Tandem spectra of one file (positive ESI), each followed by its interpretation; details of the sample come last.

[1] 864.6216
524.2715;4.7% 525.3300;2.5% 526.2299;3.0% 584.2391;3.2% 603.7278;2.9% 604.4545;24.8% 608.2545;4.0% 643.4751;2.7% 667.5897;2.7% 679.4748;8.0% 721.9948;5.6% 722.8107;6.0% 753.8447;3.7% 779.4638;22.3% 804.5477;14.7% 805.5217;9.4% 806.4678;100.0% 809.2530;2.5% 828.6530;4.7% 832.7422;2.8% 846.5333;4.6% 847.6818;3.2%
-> Tentative composition C46H90NO11S+. This scan alone may not settle the call. Much of the strong signal is not assigned to this ion. RT = 1040 s

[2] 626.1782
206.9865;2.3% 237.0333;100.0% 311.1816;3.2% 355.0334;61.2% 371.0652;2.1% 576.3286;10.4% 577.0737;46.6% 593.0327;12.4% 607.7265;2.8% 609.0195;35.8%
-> Likely siloxane background ion. This scan alone may not settle the call. RT = 1044 s

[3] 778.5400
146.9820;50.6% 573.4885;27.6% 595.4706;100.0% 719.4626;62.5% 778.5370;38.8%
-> Tentative composition C42H78NNaO8P+. Likely class: Glycerophospholipids. RT = 1046 s.
Peak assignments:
  m/z 778.5370 C42H78NNaO8P+ (precursor)
  m/z 719.4626 C39H69NaO8P+
  m/z 146.9820 C2H5NaO4P+

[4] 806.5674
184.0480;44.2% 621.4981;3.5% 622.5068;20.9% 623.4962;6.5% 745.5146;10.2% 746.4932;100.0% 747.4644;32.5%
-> Tentative composition C46H81NO8P+. This scan alone may not settle the call. RT = 1056 s

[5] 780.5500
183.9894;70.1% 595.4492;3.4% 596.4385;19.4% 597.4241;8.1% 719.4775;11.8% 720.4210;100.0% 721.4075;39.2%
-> Tentative composition C44H79NO8P+. Much of the strong signal is not assigned to this ion. RT = 1064 s

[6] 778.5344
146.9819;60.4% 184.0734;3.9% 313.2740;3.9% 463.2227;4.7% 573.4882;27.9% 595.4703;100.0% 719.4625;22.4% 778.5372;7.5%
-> Tentative composition C42H78NNaO8P+. Likely class: Glycerophospholipids. RT = 1073 s.
Peak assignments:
  m/z 778.5372 C42H78NNaO8P+ (precursor)
  m/z 719.4625 C39H69NaO8P+
  m/z 463.2227 C23H37NaO6P+
  m/z 146.9819 C2H5NaO4P+

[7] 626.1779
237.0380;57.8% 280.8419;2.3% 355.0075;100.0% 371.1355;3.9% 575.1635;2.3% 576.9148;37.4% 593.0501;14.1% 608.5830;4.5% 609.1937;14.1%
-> Likely siloxane background ion. This scan alone may not settle the call. RT = 1075 s

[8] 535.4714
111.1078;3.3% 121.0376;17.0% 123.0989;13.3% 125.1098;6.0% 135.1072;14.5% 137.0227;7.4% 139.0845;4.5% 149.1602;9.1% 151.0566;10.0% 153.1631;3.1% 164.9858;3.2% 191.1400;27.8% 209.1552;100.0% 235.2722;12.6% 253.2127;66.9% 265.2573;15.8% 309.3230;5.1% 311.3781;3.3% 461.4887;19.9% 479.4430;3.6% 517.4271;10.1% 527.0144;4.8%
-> Ion formula C34H63O4+; adduct and structure open. This scan alone may not settle the call. Much of the strong signal is not assigned to this ion. RT = 1077 s

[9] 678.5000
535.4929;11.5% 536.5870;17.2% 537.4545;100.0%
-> Tentative composition C44H69ClNO2+. This scan alone may not settle the call. RT = 1080 s.
Peak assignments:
  m/z 537.4545 C36H59NO2+•

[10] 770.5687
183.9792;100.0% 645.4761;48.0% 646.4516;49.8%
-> Tentative composition C43H81NO8P+. Likely class: Glycerophospholipids. This scan alone may not settle the call. RT = 1084 s

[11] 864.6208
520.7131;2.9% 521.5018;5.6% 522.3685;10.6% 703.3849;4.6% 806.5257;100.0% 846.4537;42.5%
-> Tentative composition C46H88NO13+. The selected precursor is its M+2 isotope peak. RT = 1095 s

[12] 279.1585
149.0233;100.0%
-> Ion C16H23O4+, likely [M+H]+ of C16H22O4; structure open. Likely class: Benzene and substituted derivatives. RT = 1101 s.
Peak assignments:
  m/z 149.0233 C8H5O3+
Chance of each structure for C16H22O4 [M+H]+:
  Dibutyl phthalate, CCCCOC(=O)c1ccccc1C(=O)OCCCC, p=0.27
  Diisobutyl phthalate, CC(C)COC(=O)c1ccccc1C(=O)OCC(C)C, p=0.06
  Octyl hydrogen phthalate, CCCCCCCCOC(=O)c1ccccc1C(=O)O, p=0.05
  other, p=0.62

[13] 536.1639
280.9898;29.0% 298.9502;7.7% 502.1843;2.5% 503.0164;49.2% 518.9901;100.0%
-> Likely siloxane background ion. This scan alone may not settle the call. RT = 1103 s

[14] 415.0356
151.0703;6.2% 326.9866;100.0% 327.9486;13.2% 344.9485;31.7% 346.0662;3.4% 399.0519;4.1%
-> Likely inorganic or metal-containing ion. RT = 1109 s

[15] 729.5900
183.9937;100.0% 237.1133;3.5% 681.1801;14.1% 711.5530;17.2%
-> Tentative composition C41H82N2O6P+. This scan alone may not settle the call. RT = 1113 s

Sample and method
Organism: Homo sapiens
Mass spectrometer: LTQ Velos ETD
Method: LC-MS/MS lipidomics, positive mode
Material: blood plasma
Clinical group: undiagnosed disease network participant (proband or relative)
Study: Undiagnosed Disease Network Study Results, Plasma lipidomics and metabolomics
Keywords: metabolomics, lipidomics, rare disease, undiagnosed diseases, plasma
